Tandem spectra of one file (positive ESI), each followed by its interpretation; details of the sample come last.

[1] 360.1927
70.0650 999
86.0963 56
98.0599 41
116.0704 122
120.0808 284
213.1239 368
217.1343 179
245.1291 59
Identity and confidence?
[M+H]+ of C19H25N3O4; a weak lead is Phe-Pro-Pro, NC(Cc1ccccc1)C(=O)N1CCCC1C(=O)N1CCCC1C(=O)O or something close to it. Class: Polypeptides. (p = 0.52). Elutes at 3.7 min.
Assigned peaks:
  245.1291: C14H17N2O2+ loss of C5H9NO2
  217.1343: C13H17N2O+ loss of C6H9NO3
  213.1239: C10H17N2O3+ loss of C9H9NO
  120.0808: C8H10N+
  116.0704: C5H10NO2+
  98.0599: C5H8NO+
  86.0963: C5H12N+
  70.0650: C4H8N+
Structure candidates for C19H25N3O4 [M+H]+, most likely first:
  Phe-Pro-Pro, NC(Cc1ccccc1)C(=O)N1CCCC1C(=O)N1CCCC1C(=O)O (49%)
  not listed (51%)

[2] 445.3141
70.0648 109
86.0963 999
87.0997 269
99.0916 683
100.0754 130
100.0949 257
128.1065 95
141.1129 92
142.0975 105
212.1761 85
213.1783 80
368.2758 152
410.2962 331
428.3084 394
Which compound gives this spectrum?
C20H41N6O5+; most likely C20H37N5O5 as [M+NH4]+. No structure assigned. (p = 0.74). Elutes at 4.2 min.
Assigned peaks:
  212.1761: C11H22N3O+
  142.0975: C6H12N3O+
  141.1129: C6H13N4+
  128.1065: C7H14NO+
  100.0754: C5H10NO+
  99.0916: C5H11N2+
  86.0963: C5H12N+
  70.0648: C4H8N+
Structure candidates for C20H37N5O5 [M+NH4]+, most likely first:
  CC(=O)NC(CC(C)C)C(=O)NC(CC(C)C)C(=O)NC(C=O)CCCNC(N)=O (14%)
  not listed (86%)

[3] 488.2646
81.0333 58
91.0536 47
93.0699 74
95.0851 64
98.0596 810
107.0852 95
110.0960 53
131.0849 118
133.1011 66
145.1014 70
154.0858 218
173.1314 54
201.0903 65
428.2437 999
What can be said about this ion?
C27H38NO7+; most likely C27H37NO7 as [M+H]+. No structure assigned. (p = 0.74). Elutes at 5.7 min.
Assigned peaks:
  428.2437: C25H34NO5+ loss of C2H4O2
  201.0903: C13H13O2+
  173.1314: C13H17+
  154.0858: C8H12NO2+
  145.1014: C11H13+
  133.1011: C10H13+
  131.0849: C10H11+
  110.0960: C7H12N+
  107.0852: C8H11+
  98.0596: C5H8NO+
  95.0851: C7H11+
  93.0699: C7H9+
  91.0536: C7H7+
  81.0333: C5H5O+

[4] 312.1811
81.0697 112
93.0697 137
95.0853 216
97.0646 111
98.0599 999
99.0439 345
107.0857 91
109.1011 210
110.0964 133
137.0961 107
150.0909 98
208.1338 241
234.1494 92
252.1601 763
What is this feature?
C16H26NO5+; most likely C16H25NO5 as [M+H]+. No structure assigned. (p = 0.83). Elutes at 6.0 min.
Assigned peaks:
  252.1601: C14H22NO3+ loss of C2H4O2
  234.1494: C14H20NO2+ loss of C2H6O3
  208.1338: C12H18NO2+ loss of C4H8O3
  150.0909: C9H12NO+ loss of C7H14O4
  137.0961: C9H13O+ loss of C7H13NO4
  110.0964: C7H12N+
  109.1011: C8H13+
  107.0857: C8H11+
  99.0439: C5H7O2+
  98.0599: C5H8NO+
  97.0646: C6H9O+
  95.0853: C7H11+
  93.0697: C7H9+
  81.0697: C6H9+
Structure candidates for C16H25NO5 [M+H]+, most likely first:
  CC(=O)OC(C)C=CC(=O)NC1CC(C)C(CC=O)OC1C (in silico) (14%)
  not listed (86%)

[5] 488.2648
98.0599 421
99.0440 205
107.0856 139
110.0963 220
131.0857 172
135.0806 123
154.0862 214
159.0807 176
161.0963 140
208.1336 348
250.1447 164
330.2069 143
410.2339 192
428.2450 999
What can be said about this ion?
Ion formula C27H38NO7+; adduct and structure open. (p = 1.00). Elutes at 6.0 min.
Assigned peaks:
  410.2339: C25H32NO4+ loss of C2H6O3
  330.2069: C20H28NO3+ loss of C7H10O4
  208.1336: C12H18NO2+
  161.0963: C11H13O+
  159.0807: C11H11O+
  154.0862: C8H12NO2+
  135.0806: C9H11O+
  131.0857: C10H11+
  110.0963: C7H12N+
  107.0856: C8H11+
  99.0440: C5H7O2+
  98.0599: C5H8NO+

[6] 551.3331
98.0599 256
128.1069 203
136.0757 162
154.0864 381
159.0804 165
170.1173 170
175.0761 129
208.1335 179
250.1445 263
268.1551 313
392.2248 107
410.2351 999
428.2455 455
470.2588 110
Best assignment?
C29H47N2O8+; most likely C29H43NO8 as [M+NH4]+. No structure assigned. (p = 0.94). Elutes at 6.1 min.
Assigned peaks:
  268.1551: C14H22NO4+
  250.1445: C14H20NO3+
  208.1335: C12H18NO2+
  175.0761: C11H11O2+
  170.1173: C9H16NO2+
  159.0804: C11H11O+
  154.0864: C8H12NO2+
  136.0757: C8H10NO+
  128.1069: C7H14NO+
  98.0599: C5H8NO+
Structure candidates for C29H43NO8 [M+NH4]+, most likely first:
  CC(=O)OC(C)C=CC(=O)NC1CC(C)C(CC=C(C)C=CC2OC(CC(=O)O)CC3(CC3)C2O)OC1C (10%)
  CC(=O)CC1CC2(CO2)C(O)C(C=CC(C)=CCC2OC(C)C(NC(=O)C=CC(C)OC(C)=O)CC2C)O1 (3%)
  CC(=O)OC(C)C=CC(=O)NC1CC(C)C(CC=C(C)C=CC2CC3(CC(CC(=O)O)O2)OC3C)OC1C (3%)
  not listed (84%)

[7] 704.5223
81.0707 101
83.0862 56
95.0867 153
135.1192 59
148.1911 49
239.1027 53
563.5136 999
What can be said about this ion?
Ion formula C38H75NO8P+; adduct and structure open. Elutes at 6.6 min.

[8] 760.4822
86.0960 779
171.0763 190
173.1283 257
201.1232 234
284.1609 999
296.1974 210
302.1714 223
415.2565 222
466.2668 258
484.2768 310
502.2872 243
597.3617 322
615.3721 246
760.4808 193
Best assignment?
Small ions: 173.1283 C8H17N2O2+, 171.0763 C7H11N2O3+, 86.0960 C5H12N+. Possible markers: 86.0960 (leucine or isoleucine immonium). Formula: undetermined. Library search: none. Elutes at 7.0 min.

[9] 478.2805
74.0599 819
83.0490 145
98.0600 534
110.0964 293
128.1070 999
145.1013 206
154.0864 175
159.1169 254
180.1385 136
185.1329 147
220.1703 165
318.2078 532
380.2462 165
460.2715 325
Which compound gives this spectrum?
C26H40NO7+; most likely C26H39NO7 as [M+H]+. No structure assigned. (p = 0.71). Elutes at 7.0 min.
Assigned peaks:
  220.1703: C14H22NO+
  185.1329: C14H17+
  180.1385: C11H18NO+
  159.1169: C12H15+
  154.0864: C8H12NO2+
  145.1013: C11H13+
  128.1070: C7H14NO+
  110.0964: C7H12N+
  98.0600: C5H8NO+
  83.0490: C5H7O+
  74.0599: C3H8NO+

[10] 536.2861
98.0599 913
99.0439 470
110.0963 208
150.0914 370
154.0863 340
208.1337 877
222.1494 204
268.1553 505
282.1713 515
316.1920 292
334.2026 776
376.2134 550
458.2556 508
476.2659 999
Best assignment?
[M+H]+ of C28H41NO9; a weak lead is Thailanstatin A, CC(=O)OC(C)C=CC(=O)NC1CC(C)C(CC=C(C)C=CC2OC(CC(=O)O)CC3(CO3)C2O)OC1C or something close to it. (p = 0.50). Elutes at 7.0 min.
Assigned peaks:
  476.2659: C26H38NO7+ loss of C2H4O2
  222.1494: C13H20NO2+
  208.1337: C12H18NO2+
  154.0863: C8H12NO2+
  150.0914: C9H12NO+
  110.0963: C7H12N+
  99.0439: C5H7O2+
  98.0599: C5H8NO+
Structure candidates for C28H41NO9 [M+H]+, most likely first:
  Thailanstatin A, CC(=O)OC(C)C=CC(=O)NC1CC(C)C(CC=C(C)C=CC2OC(CC(=O)O)CC3(CO3)C2O)OC1C (13%)
  not listed (87%)

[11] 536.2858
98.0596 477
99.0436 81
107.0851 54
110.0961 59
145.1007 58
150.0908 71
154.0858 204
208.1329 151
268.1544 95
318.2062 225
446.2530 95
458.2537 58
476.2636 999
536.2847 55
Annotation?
[M+H]+ of C28H41NO9; a weak lead is Thailanstatin A, CC(=O)OC(C)C=CC(=O)NC1CC(C)C(CC=C(C)C=CC2OC(CC(=O)O)CC3(CO3)C2O)OC1C or something close to it. (p = 0.51). Elutes at 7.4 min.
Assigned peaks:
  536.2847: C28H42NO9+ (precursor)
  476.2636: C26H38NO7+ loss of C2H4O2
  458.2537: C26H36NO6+ loss of C2H6O3
  446.2530: C25H36NO6+ loss of C3H6O3
  318.2062: C19H28NO3+
  268.1544: C14H22NO4+
  208.1329: C12H18NO2+
  154.0858: C8H12NO2+
  150.0908: C9H12NO+
  145.1007: C11H13+
  110.0961: C7H12N+
  107.0851: C8H11+
  99.0436: C5H7O2+
  98.0596: C5H8NO+
Structure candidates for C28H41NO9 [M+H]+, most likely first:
  Thailanstatin A, CC(=O)OC(C)C=CC(=O)NC1CC(C)C(CC=C(C)C=CC2OC(CC(=O)O)CC3(CO3)C2O)OC1C (35%)
  not listed (65%)

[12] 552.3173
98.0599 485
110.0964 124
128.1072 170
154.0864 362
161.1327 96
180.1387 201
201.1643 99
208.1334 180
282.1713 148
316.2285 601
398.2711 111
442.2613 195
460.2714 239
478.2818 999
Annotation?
C29H46NO9+; most likely C29H45NO9 as [M+H]+. No structure assigned. Elutes at 7.6 min.

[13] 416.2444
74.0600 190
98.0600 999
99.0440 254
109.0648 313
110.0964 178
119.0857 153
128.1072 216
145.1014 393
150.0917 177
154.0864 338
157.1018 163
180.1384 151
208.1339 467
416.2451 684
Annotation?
Tentative composition C24H34NO5+. (p = 0.80). Elutes at 7.9 min.
Assigned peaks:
  416.2451: C24H34NO5+ (precursor)
  208.1339: C12H18NO2+
  180.1384: C11H18NO+
  157.1018: C12H13+
  154.0864: C8H12NO2+
  150.0917: C9H12NO+
  145.1014: C11H13+
  128.1072: C7H14NO+
  119.0857: C9H11+
  110.0964: C7H12N+
  109.0648: C7H9O+
  99.0440: C5H7O2+
  98.0600: C5H8NO+
  74.0600: C3H8NO+

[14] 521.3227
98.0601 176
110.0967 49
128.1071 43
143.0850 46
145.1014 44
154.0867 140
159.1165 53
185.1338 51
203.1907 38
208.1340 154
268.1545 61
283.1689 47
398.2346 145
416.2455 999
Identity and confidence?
Tentative composition C28H45N2O7+. (p = 0.51). Elutes at 7.9 min.
Assigned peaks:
  416.2455: C27H32N2O2+•
  283.1689: C19H23O2+
  268.1545: C14H22NO4+
  208.1340: C12H18NO2+
  159.1165: C12H15+
  154.0867: C8H12NO2+
  145.1014: C11H13+
  143.0850: C11H11+
  128.1071: C7H14NO+
  110.0967: C7H12N+
  98.0601: C5H8NO+

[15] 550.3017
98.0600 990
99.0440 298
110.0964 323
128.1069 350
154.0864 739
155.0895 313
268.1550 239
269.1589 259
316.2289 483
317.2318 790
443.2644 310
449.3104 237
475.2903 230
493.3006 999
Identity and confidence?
C29H44NO9+; most likely C29H43NO9 as [M+H]+. No structure assigned. (p = 0.78). Elutes at 8.0 min.
Assigned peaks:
  443.2644: C23H39O8+ loss of C6H5NO
  317.2318: C17H33O5+
  269.1589: C11H25O7+
  268.1550: C14H22NO4+
  154.0864: C8H12NO2+
  128.1069: C7H14NO+
  110.0964: C7H12N+
  99.0440: C5H7O2+
  98.0600: C5H8NO+
Structure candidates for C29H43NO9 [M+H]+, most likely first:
  COC1CC2(CO2)C(OC(C)=O)C(C=CC(C)=CCC2OC(C)C(NC(=O)C=CC(C)OC(C)=O)CC2C)O1 (21%)
  COC(=O)CC1CC2(CO2)C(O)C(C=CC(C)=CCC2OC(C)C(NC(=O)C=CC(C)OC(C)=O)CC2C)O1 (15%)
  COC1C(C=CC(C)=CCC2OC(C)C(NC(=O)C=CC(C)OC(C)=O)CC2C)OC(OC(C)=O)CC12CO2 (5%)
  not listed (59%)

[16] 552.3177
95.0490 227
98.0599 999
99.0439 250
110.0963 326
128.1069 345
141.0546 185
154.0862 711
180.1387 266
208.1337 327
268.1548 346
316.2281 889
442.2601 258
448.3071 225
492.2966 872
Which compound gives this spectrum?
[M+H]+ of C29H45NO9; a weak lead is COC(=O)CC1CC(C)(O)C(O)C(C=CC(C)=CCC2OC(C)C(NC(=O)C=CC(C)OC(C)=O)CC2C)O1 or something close to it. (p = 0.51). Elutes at 8.0 min.
Assigned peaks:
  492.2966: C27H42NO7+ loss of C2H4O2
  448.3071: C26H42NO5+ loss of C3H4O4
  442.2601: C26H36NO5+ loss of C3H10O4
  316.2281: C20H30NO2+
  268.1548: C14H22NO4+
  208.1337: C12H18NO2+
  180.1387: C11H18NO+
  154.0862: C8H12NO2+
  141.0546: C7H9O3+
  128.1069: C7H14NO+
  110.0963: C7H12N+
  99.0439: C5H7O2+
  98.0599: C5H8NO+
  95.0490: C6H7O+

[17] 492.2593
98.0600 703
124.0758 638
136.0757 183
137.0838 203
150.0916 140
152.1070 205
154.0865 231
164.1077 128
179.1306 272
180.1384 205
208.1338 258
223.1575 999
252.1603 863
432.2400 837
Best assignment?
Tentative composition C26H38NO8+. (p = 0.83). Elutes at 8.2 min.
Assigned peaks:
  252.1603: C14H22NO3+
  223.1575: C13H21NO2+•
  208.1338: C12H18NO2+
  180.1384: C11H18NO+
  179.1306: C11H17NO+•
  164.1077: C10H14NO+
  154.0865: C8H12NO2+
  152.1070: C9H14NO+
  150.0916: C9H12NO+
  137.0838: C8H11NO+•
  136.0757: C8H10NO+
  124.0758: C7H10NO+
  98.0600: C5H8NO+

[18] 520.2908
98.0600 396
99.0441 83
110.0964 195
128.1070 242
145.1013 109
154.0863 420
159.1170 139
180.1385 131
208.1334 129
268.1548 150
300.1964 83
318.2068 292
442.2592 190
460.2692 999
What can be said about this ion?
[M+H]+ of C28H41NO8; a weak lead is CC(=O)OC(C)C=CC(=O)NC1CC(C)C(CC=C(C)C=CC2OC(CC=O)CC3(CO3)C2O)OC1C or something close to it. (p = 0.51). Elutes at 8.4 min.
Assigned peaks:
  460.2692: C26H38NO6+ loss of C2H4O2
  442.2592: C26H36NO5+ loss of C2H6O3
  318.2068: C19H28NO3+
  300.1964: C19H26NO2+
  268.1548: C14H22NO4+
  208.1334: C12H18NO2+
  180.1385: C11H18NO+
  159.1170: C12H15+
  154.0863: C8H12NO2+
  145.1013: C11H13+
  128.1070: C7H14NO+
  110.0964: C7H12N+
  99.0441: C5H7O2+
  98.0600: C5H8NO+
Structure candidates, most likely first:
  Thailanstatin D, CC(=O)OC(C)C=CC(=O)NC1CC(C)C(CC=C(C)C=CC2CC3(CO3)CC(CC(=O)O)O2)OC1C as [M+H]+ (20%)
  CC(=O)OC(C)C=CC(=O)NC1CC(C)C(CC=C(C)C=CC2OC(CC(=O)O)CC(CO)C2O)OC1C as [M+H-H2O]+ (4%)
  CC(=O)OC(C)C=CC(=O)NC1CC(C)C(CC=C(C)C=CC2OC(CC=O)CC3(CO3)C2O)OC1C as [M+H]+ (4%)
  not listed (72%)

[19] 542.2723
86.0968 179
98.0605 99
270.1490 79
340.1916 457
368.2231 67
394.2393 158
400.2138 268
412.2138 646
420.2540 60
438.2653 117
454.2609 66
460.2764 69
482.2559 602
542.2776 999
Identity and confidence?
Small ions: 98.0605 C5H8NO+, 86.0968 C5H12N+. Possible markers: 86.0968 (leucine or isoleucine immonium). Formula: undetermined. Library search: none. Elutes at 8.6 min.

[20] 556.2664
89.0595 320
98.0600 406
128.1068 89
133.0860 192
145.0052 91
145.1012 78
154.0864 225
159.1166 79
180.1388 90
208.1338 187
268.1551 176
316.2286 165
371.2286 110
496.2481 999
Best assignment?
C28H43ClNO8+; most likely C28H42ClNO8 as [M+H]+. No structure assigned. (p = 0.89). Elutes at 8.6 min.
Assigned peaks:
  371.2286: C19H33NO6+•
  268.1551: C14H22NO4+
  208.1338: C12H18NO2+
  180.1388: C11H18NO+
  159.1166: C12H15+
  154.0864: C8H12NO2+
  145.1012: C11H13+
  145.0052: C6H6ClO2+
  128.1068: C7H14NO+
  98.0600: C5H8NO+
Structure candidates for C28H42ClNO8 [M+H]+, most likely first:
  Spliceostatin F, CC(=O)OC(C)C=CC(=O)NC1CC(C)C(CC=C(C)C=CC2CC(O)(CCl)CC(CC(=O)O)O2)OC1C (18%)
  not listed (82%)

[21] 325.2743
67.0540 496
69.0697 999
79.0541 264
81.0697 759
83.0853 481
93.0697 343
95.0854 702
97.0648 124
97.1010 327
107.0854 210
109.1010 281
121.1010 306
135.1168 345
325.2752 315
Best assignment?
C20H37O3+; most likely C20H38O4 as [M+H-H2O]+. No structure assigned. Class: Glycerolipids. (p = 0.89). Elutes at 8.7 min.
Assigned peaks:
  325.2752: C20H37O3+ (precursor)
  135.1168: C10H15+ loss of C10H22O3
  121.1010: C9H13+
  109.1010: C8H13+
  107.0854: C8H11+
  97.1010: C7H13+
  97.0648: C6H9O+
  95.0854: C7H11+
  93.0697: C7H9+
  83.0853: C6H11+
  81.0697: C6H9+
  79.0541: C6H7+
  69.0697: C5H9+
  67.0540: C5H7+

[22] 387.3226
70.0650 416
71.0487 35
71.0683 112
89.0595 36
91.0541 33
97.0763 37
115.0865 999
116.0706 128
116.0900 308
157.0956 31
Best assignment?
[M+H]+ of C21H42N2O4; a weak lead is 3-hydroxyhexadecanoyl ornithine, CCCCCCCCCCCCCC(O)CC(=O)NC(CCCN)C(=O)O or something close to it. (p = 0.53). Elutes at 9.0 min.
Assigned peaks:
  116.0706: C5H10NO2+
  115.0865: C5H11N2O+
  70.0650: C4H8N+
Structure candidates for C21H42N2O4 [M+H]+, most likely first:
  3-hydroxyhexadecanoyl ornithine, CCCCCCCCCCCCCC(O)CC(=O)NC(CCCN)C(=O)O (53%)
  not listed (47%)

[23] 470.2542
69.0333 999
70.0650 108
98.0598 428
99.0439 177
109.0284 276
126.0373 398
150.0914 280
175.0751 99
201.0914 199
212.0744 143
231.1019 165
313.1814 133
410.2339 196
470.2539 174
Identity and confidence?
Tentative composition C27H36NO6+. A better scan would help confirm this. (p = 0.89). Elutes at 9.1 min.
Assigned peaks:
  470.2539: C27H36NO6+ (precursor)
  410.2339: C25H32NO4+ loss of C2H4O2
  231.1019: C14H15O3+
  201.0914: C13H13O2+
  175.0751: C11H11O2+
  150.0914: C9H12NO+
  109.0284: C6H5O2+
  99.0439: C5H7O2+
  98.0598: C5H8NO+
  70.0650: C4H8N+
  69.0333: C4H5O+

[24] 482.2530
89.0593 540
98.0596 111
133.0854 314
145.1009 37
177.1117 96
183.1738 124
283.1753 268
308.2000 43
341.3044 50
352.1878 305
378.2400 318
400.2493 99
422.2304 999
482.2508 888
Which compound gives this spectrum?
[M+Na]+ of C26H37NO6; best candidate, uncertain: Spliceostatin E, CC(=O)OC(C)C=CC(=O)NC1CC(C)C(CC=C(C)C=CC2CC(C)=CC(=O)O2)OC1C. (p = 0.63). Elutes at 9.2 min.
Assigned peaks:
  482.2508: C26H37NNaO6+ (precursor)
  422.2304: C24H33NNaO4+ loss of C2H4O2
  400.2493: C24H34NO4+ loss of C2H3NaO2
  378.2400: C23H33NNaO2+ loss of C3H4O4
  352.1878: C20H27NNaO3+ loss of C6H10O3
  308.2000: C21H26NO+ loss of C5H11NaO5
  183.1738: C12H23O+
  98.0596: C5H8NO+
Structure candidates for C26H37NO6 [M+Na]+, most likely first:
  Spliceostatin E, CC(=O)OC(C)C=CC(=O)NC1CC(C)C(CC=C(C)C=CC2CC(C)=CC(=O)O2)OC1C (63%)
  not listed (37%)

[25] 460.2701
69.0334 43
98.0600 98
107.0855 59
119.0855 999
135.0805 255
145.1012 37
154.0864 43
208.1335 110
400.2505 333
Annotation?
Tentative composition C26H38NO6+. This ion alone may not settle the call. (p = 0.63). Elutes at 9.2 min.
Assigned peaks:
  208.1335: C12H18NO2+
  154.0864: C8H12NO2+
  135.0805: C9H11O+
  119.0855: C9H11+
  107.0855: C8H11+
  98.0600: C5H8NO+
  69.0334: C4H5O+

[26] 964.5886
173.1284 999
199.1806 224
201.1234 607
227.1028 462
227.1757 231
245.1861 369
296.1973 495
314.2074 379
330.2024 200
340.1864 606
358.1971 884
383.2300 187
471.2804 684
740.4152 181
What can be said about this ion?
Small ions: 173.1284 C8H17N2O2+. Formula: undetermined. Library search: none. Elutes at 10.0 min.

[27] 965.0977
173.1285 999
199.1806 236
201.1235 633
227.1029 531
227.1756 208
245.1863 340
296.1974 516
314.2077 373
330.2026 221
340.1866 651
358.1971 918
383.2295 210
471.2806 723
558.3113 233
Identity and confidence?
Small ions: 173.1285 C8H17N2O2+. Formula: undetermined. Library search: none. Elutes at 10.0 min.

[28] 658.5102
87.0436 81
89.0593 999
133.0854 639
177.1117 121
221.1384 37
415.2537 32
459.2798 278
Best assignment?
C33H72NO11+; most likely C33H68O11 as [M+NH4]+. No structure assigned. Class: Organooxygen compounds. (p = 0.78). Elutes at 10.0 min.
Assigned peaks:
  459.2798: C20H43O11+ loss of C13H29N
  177.1117: C8H17O4+
  133.0854: C6H13O3+
  89.0593: C4H9O2+
  87.0436: C4H7O2+
Structure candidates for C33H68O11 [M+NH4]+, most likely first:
  C13-Alcohol-10-ethoxylate, CCCCCCCCCCCCCOCCOCCOCCOCCOCCOCCOCCOCCOCCOCCO (23%)
  CCCCCCCCCCCC(C)OCCOCCOCCOCCOCCOCCOCCOCCOCCOCCO (20%)
  CC(C)CCCCCCCCCCOCCOCCOCCOCCOCCOCCOCCOCCOCCOCCO (5%)
  not listed (52%)

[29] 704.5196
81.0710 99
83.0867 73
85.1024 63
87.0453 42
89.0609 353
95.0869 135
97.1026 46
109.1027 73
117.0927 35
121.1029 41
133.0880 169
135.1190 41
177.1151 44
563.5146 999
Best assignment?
C38H75NO8P+; most likely C38H74NO8P as [M+H]+. No structure assigned. Class: Glycerophospholipids. (p = 0.82). Elutes at 10.2 min.
Assigned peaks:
  563.5146: C33H72O4P+ loss of C5H3NO4
Structure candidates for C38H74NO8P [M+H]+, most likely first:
  CCCCCCCCCCCCCCCC(=O)OCC(COP(=O)(O)OCCN)OC(=O)CCCCCCCC1CC1CCCCCC (11%)
  CCCCCCCCCCCCCCCC(=O)OC(COC(=O)CCCCCCCC1CC1CCCCCC)COP(=O)(O)OCCN (5%)
  not listed (84%)

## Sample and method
Species: Burkholderia
Instrument: Orbitrap ID-X
Preparation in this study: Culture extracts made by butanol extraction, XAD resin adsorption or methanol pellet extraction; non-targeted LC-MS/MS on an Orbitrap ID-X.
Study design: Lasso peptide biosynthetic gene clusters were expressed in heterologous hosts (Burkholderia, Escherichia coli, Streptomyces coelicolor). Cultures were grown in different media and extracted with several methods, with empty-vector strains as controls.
Sample metadata: extract: methanol pellet extraction; method: Orbitrap ID-X LC-MS/MS
Title: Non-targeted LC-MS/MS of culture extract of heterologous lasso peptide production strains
